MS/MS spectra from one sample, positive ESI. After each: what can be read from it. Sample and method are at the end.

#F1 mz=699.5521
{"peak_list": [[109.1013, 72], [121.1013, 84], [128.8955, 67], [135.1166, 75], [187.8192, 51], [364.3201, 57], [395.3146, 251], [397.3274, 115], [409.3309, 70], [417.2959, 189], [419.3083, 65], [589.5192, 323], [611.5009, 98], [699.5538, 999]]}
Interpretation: By mass alone: 135.1166 C10H15+, 121.1013 C9H13+, 109.1013 C8H13+. Eluted at 594 s.

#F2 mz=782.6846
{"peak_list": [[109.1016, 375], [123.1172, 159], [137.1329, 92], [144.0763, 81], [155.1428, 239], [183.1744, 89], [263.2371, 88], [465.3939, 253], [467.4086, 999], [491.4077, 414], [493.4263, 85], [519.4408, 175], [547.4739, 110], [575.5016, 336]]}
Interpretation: By mass alone: 155.1428 C10H19O+, 144.0763 C5H10N3O2+, 137.1329 C10H17+, 123.1172 C9H15+, 109.1016 C8H13+. Eluted at 604 s.

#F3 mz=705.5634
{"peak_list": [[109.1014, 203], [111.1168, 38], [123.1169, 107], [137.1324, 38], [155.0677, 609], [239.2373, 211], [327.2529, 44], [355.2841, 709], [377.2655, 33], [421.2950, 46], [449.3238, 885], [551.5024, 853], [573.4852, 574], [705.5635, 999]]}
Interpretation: By mass alone: 123.1169 C9H15+, 109.1014 C8H13+. Eluted at 588 s.

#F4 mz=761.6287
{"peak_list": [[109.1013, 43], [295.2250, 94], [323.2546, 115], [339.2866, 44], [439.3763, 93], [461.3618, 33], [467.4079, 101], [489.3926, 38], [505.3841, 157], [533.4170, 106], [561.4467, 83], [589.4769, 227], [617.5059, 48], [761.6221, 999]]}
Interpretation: By mass alone: 109.1013 C8H13+. Eluted at 596 s.

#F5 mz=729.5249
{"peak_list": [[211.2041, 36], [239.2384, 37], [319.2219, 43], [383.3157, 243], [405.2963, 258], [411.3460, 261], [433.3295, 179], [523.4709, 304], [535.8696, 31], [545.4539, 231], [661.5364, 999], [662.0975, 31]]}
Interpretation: Unknown. Eluted at 609 s.

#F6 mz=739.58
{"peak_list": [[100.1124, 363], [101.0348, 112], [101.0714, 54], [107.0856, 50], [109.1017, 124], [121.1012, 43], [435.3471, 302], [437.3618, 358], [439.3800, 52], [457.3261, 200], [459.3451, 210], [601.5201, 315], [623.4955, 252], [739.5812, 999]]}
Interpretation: By mass alone: 121.1012 C9H13+, 109.1017 C8H13+, 107.0856 C8H11+, 101.0714 C4H9N2O+, 101.0348 C3H5N2O2+, 100.1124 C6H14N+. Eluted at 610 s.

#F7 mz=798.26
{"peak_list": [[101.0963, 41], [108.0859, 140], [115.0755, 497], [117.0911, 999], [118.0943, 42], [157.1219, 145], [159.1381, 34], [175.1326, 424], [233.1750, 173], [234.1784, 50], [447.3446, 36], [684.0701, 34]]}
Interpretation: By mass alone: 117.0911 C6H13O2+, 115.0755 C6H11O2+. Eluted at 591 s.

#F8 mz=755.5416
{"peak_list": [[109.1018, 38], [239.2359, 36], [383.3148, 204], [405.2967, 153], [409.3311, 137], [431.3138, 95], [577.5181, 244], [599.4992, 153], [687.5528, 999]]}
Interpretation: Unknown. Eluted at 614 s.

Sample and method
Listed for the study as a whole: Homo sapiens, Felis catus
Instrument: qExactive
Study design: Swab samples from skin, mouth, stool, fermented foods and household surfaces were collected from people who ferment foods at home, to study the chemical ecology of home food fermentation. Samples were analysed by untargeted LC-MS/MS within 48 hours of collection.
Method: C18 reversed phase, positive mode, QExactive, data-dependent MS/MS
Extract: 70% methanol swab extract
Project: Fermentation Festival Samples GNPS
Keywords: Fermentation
Accession: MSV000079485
